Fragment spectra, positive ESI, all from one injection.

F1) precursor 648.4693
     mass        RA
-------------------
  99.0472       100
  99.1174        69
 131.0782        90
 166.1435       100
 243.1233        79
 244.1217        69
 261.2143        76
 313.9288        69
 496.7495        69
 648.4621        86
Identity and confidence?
Tentative composition C34H66NO10+. This scan alone may not settle the call. Some main peaks are unassigned, so the spectrum may be mixed. RT 8.6 min.

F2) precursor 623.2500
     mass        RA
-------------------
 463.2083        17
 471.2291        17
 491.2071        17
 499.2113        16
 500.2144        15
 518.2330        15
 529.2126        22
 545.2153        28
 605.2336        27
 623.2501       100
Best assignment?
Mass differences fit C5H8O4 to 491.2071. Fragments: 605.2336 C35H33N4O6+, 545.2153 C33H29N4O4+, 529.2126 C34H29N2O4+, 500.2144 C29H30N3O5+. Tentative composition C35H35N4O7+. Class: Tetrapyrroles and derivatives. RT 8.7 min.

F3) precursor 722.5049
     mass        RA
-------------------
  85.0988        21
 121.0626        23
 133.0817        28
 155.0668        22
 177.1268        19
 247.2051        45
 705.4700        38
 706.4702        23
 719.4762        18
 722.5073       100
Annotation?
Tentative composition C37H72NO12+. This scan alone may not settle the call. RT 8.3 min.

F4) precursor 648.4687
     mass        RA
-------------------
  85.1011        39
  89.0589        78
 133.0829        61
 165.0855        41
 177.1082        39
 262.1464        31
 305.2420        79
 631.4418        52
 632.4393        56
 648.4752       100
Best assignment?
Mass differences fit NH3 to 631.4418. Low-mass fragments fit 89.0589 C4H9O2+, 85.1011 C6H13+. RT 8.6 min.

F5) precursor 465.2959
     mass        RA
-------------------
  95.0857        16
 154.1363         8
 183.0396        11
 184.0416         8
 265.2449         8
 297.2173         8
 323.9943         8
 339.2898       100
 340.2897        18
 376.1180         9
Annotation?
Tentative composition C23H46O7P+. RT 8.7 min.
Ranked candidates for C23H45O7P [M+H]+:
- CCCCCCCCC=CCCCCCCCC(=O)OCC(O)COP(=O)(O)OCC: 0.44
- CCCCCCCCC=CCCCCCCCC(=O)OCC(O)COP(=O)(OC)OC: 0.04
- not listed: 0.52

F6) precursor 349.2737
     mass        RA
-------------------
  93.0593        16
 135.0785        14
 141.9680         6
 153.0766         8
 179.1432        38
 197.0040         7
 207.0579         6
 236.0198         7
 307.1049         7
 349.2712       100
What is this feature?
Tentative composition C22H37O3+. RT 8.3 min.

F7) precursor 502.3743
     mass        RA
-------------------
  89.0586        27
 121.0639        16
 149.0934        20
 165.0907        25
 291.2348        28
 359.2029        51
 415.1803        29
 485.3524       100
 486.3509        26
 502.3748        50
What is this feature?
Tentative composition C27H52NO7+. This scan alone may not settle the call. RT 8.3 min.

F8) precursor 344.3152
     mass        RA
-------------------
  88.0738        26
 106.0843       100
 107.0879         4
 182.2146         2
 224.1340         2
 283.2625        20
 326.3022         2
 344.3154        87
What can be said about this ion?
Tentative composition C20H42NO3+. This scan alone may not settle the call. Some main peaks are unassigned, so the spectrum may be mixed. RT 8.4 min.

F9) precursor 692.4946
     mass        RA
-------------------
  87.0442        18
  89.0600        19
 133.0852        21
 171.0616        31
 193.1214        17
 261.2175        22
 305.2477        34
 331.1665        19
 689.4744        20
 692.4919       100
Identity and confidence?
Low-mass fragments fit 89.0600 C4H9O2+, 87.0442 C4H7O2+. RT 8.5 min.

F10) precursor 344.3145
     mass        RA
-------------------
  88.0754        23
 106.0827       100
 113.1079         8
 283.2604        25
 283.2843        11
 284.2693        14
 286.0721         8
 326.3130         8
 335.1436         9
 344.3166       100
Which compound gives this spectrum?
Tentative composition C20H42NO3+. This scan alone may not settle the call. RT 8.4 min.

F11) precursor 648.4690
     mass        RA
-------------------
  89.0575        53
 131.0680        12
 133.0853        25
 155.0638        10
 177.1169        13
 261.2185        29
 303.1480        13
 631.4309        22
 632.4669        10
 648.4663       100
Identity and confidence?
Tentative composition C34H66NO10+. This scan alone may not settle the call. RT 8.5 min.

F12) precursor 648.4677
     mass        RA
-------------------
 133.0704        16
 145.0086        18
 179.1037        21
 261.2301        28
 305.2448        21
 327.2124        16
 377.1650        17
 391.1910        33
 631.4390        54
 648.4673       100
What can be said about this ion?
Mass differences fit NH3 to 631.4390. Tentative composition C34H66NO10+. This scan alone may not settle the call. RT 8.5 min.

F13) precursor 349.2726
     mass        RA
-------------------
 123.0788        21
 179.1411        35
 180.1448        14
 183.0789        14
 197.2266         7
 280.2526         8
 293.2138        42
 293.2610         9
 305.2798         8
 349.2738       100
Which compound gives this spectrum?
The ion is C22H37O3+. This scan alone may not settle the call. RT 8.3 min.

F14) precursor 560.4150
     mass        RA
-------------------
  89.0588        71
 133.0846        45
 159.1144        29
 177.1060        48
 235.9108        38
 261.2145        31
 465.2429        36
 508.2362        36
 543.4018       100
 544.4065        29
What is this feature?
Low-mass fragments fit 89.0588 C4H9O2+. RT 8.5 min.

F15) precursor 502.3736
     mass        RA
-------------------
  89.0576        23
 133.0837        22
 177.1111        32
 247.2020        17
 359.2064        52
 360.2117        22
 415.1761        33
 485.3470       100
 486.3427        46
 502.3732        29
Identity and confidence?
Mass differences fit NH3 to 485.3470. Peaks explained: 486.3427 C26H48NO7+, 485.3470 C27H49O7+, 359.2064 C18H31O7+. Tentative composition C27H52NO7+. RT 8.3 min.

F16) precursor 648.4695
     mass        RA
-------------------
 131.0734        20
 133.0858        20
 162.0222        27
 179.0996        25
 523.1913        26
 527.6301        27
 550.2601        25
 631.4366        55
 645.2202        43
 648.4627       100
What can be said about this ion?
Tentative composition C34H66NO10+. This scan alone may not settle the call. Some main peaks are unassigned, so the spectrum may be mixed. RT 8.7 min.

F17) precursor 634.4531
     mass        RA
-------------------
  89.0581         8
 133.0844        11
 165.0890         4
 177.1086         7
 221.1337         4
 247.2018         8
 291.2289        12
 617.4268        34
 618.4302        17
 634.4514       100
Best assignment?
Mass differences fit NH3 to 617.4268. Fragment formulas: 617.4268 C33H61O10+, 291.2289 C19H31O2+, 133.0844 C6H13O3+, 89.0581 C4H9O2+. [M+NH4]+ of C33H60O10; best candidate, uncertain: Nonoxynol-9, CCCCCCCCCc1ccc(OCCOCCOCCOCCOCCOCCOCCOCCOCCO)cc1. Class: Phenol ethers. RT 8.3 min.
Ranked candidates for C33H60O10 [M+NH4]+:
- Nonoxynol-9, CCCCCCCCCc1ccc(OCCOCCOCCOCCOCCOCCOCCOCCOCCO)cc1: 0.51
- CCC(C)CCC(CC)c1ccc(OCCOCCOCCOCCOCCOCCOCCOCCOCCO)cc1: 0.07
- CCC(C)CC(C)(CC)c1ccc(OCCOCCOCCOCCOCCOCCOCCOCCOCCO)cc1: 0.06
- CCCCCCC(C)(C)c1ccc(OCCOCCOCCOCCOCCOCCOCCOCCOCCO)cc1: 0.05
- not listed: 0.31

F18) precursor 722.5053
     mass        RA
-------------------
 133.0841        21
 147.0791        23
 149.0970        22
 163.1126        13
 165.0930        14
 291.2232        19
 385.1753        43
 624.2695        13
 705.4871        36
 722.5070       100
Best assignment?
The ion is C37H72NO12+. This scan alone may not settle the call. RT 8.3 min.

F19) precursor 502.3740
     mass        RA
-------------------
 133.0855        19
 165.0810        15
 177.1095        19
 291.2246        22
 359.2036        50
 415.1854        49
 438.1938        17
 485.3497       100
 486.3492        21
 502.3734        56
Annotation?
Fragments: 485.3497 C27H49O7+, 359.2036 C18H31O7+. Tentative composition C27H52NO7+. RT 8.3 min.
Ranked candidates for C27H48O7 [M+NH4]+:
- CCCCCCCCCc1ccc(OCCOCCOCCOCCOCCOCCO)cc1: 0.14
- not listed: 0.86

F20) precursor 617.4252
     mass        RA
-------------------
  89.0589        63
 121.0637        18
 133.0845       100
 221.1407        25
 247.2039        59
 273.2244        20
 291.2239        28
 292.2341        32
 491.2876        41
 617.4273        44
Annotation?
[M+H]+ of C33H60O10; best candidate, uncertain: Nonoxynol-9, CCCCCCCCCc1ccc(OCCOCCOCCOCCOCCOCCOCCOCCOCCO)cc1. Class: Phenol ethers. RT 8.3 min.
Ranked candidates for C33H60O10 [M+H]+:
- Nonoxynol-9, CCCCCCCCCc1ccc(OCCOCCOCCOCCOCCOCCOCCOCCOCCO)cc1: 0.58
- not listed: 0.42

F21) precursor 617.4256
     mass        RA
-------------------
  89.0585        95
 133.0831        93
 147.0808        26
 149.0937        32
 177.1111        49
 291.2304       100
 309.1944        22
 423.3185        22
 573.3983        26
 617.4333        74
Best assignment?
Low-mass fragments fit 89.0585 C4H9O2+. RT 8.3 min.

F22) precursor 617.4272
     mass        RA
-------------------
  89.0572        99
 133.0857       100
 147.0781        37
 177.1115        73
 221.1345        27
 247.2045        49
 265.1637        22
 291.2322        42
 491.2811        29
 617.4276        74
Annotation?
Assigned ions: 177.1115 C8H17O4+, 133.0857 C6H13O3+. Likely Nonoxynol-9, CCCCCCCCCc1ccc(OCCOCCOCCOCCOCCOCCOCCOCCOCCO)cc1 or a close isomer (C33H60O10, [M+H]+). RT 8.2 min.
Ranked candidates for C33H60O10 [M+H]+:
- Nonoxynol-9, CCCCCCCCCc1ccc(OCCOCCOCCOCCOCCOCCOCCOCCOCCO)cc1: 0.37
- CCC(C)CC(C)(CC)c1ccc(OCCOCCOCCOCCOCCOCCOCCOCCOCCO)cc1: 0.13
- CCC(C)CCC(CC)c1ccc(OCCOCCOCCOCCOCCOCCOCCOCCOCCO)cc1: 0.09
- CCCCCCC(C)(C)c1ccc(OCCOCCOCCOCCOCCOCCOCCOCCOCCO)cc1: 0.06
- not listed: 0.35

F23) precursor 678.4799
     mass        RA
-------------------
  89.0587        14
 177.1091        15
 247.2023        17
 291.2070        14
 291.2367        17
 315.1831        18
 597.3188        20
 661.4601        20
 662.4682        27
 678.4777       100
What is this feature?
Tentative composition C35H68NO11+. RT 8.3 min.

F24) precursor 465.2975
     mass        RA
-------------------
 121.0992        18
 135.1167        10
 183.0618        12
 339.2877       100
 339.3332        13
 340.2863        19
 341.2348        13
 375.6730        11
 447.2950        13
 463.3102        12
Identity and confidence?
Main product ions: 339.2877 C21H39O3+, 135.1167 C10H15+. Tentative composition C23H46O7P+. RT 8.7 min.
Ranked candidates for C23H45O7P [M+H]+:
- CCCCCCCCC=CCCCCCCCC(=O)OCC(O)COP(=O)(O)OCC: 0.38
- CCCCCCCCC=CCCCCCCCC(=O)OCC(O)COP(=O)(OC)OC: 0.09
- CCCCCCCCCCCCCCCC=CC(=O)OCC(O)COP(=O)(O)OCC: 0.04
- not listed: 0.49

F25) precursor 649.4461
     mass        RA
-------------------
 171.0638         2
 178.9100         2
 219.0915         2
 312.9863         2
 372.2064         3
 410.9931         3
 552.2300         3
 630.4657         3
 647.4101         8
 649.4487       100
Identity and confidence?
Tentative composition C32H66NaO11+. Another ion of the same compound would help confirm this. RT 8.4 min.

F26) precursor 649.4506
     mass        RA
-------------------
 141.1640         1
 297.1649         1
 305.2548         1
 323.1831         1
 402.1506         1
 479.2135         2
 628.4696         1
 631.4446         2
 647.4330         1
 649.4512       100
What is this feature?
Tentative composition C32H66NaO11+. Another ion of the same compound would help confirm this. RT 8.4 min.

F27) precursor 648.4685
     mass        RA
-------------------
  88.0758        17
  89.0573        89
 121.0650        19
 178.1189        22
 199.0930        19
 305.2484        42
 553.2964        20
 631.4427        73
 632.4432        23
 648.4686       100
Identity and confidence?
Mass differences fit NH3 to 631.4427. Tentative composition C34H66NO10+. This scan alone may not settle the call. RT 8.5 min.

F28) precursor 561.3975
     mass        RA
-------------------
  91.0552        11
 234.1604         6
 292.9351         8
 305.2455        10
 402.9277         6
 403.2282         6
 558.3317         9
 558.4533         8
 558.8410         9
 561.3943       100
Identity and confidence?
Tentative composition C28H58NaO9+. Another ion of the same compound would help confirm this. RT 8.5 min.

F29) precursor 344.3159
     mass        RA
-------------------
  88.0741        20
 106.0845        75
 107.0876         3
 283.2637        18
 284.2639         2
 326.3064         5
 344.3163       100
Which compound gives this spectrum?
Tentative composition C20H42NO3+. This scan alone may not settle the call. RT 8.4 min.

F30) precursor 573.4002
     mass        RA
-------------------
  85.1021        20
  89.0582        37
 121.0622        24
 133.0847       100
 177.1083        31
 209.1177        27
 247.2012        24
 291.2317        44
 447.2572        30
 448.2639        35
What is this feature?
Fragment formulas: 447.2572 C22H39O9+, 291.2317 C19H31O2+. Likely formula C31H56O9 ([M+H]+, ion C31H57O9+). RT 8.3 min.
Ranked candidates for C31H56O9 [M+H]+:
- CCCCCCCCCc1ccc(OCCOCCOCCOCCOCCOCCOCCOCCO)cc1: 0.48
- not listed: 0.52

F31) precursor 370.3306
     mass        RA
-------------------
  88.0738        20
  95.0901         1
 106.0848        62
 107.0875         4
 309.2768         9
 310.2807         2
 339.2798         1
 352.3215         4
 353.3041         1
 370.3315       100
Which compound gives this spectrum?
Tentative composition C22H44NO3+. This scan alone may not settle the call. RT 8.7 min.

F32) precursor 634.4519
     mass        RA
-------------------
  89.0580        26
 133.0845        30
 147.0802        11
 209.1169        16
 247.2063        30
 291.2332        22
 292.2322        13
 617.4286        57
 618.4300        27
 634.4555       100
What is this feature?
[M+NH4]+ of C33H60O10; best candidate, uncertain: Nonoxynol-9, CCCCCCCCCc1ccc(OCCOCCOCCOCCOCCOCCOCCOCCOCCO)cc1. This scan alone may not settle the call. RT 8.3 min.
Ranked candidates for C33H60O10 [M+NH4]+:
- Nonoxynol-9, CCCCCCCCCc1ccc(OCCOCCOCCOCCOCCOCCOCCOCCOCCO)cc1: 0.58
- CCCCCCC(C)(C)c1ccc(OCCOCCOCCOCCOCCOCCOCCOCCOCCO)cc1: 0.14
- CCC(C)CCC(CC)c1ccc(OCCOCCOCCOCCOCCOCCOCCOCCOCCO)cc1: 0.05
- CCC(C)CC(C)(CC)c1ccc(OCCOCCOCCOCCOCCOCCOCCOCCOCCO)cc1: 0.03
- not listed: 0.20

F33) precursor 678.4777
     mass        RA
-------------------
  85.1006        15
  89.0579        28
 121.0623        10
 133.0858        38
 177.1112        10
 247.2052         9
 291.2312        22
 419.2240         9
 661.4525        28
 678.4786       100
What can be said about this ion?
Mass differences fit NH3 to 661.4525. Peaks explained: 661.4525 C35H65O11+, 291.2312 C19H31O2+, 133.0858 C6H13O3+. Likely formula C35H64O11 ([M+NH4]+, ion C35H68NO11+). RT 8.3 min.

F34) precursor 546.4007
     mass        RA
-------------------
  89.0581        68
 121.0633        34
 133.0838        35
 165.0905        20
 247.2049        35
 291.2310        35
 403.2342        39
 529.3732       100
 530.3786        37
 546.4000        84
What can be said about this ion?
Mass differences fit NH3 to 529.3732. Assigned ions: 529.3732 C29H53O8+, 403.2342 C20H35O8+. Tentatively CCCCCCCCCc1ccc(OCCOCCOCCOCCOCCOCCOCCO)cc1 or a related isomer (C29H52O8, [M+NH4]+). RT 8.2 min.
Ranked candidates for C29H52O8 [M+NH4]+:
- CCCCCCC(C)(C)c1ccc(OCCOCCOCCOCCOCCOCCOCCO)cc1: 0.21
- CCCCCCCCCc1ccc(OCCOCCOCCOCCOCCOCCOCCO)cc1: 0.12
- not listed: 0.67

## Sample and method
Instrument: maXis 4G
Study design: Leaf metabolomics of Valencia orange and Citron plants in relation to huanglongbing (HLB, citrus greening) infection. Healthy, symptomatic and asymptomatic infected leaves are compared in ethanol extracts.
Run type: blank
Study: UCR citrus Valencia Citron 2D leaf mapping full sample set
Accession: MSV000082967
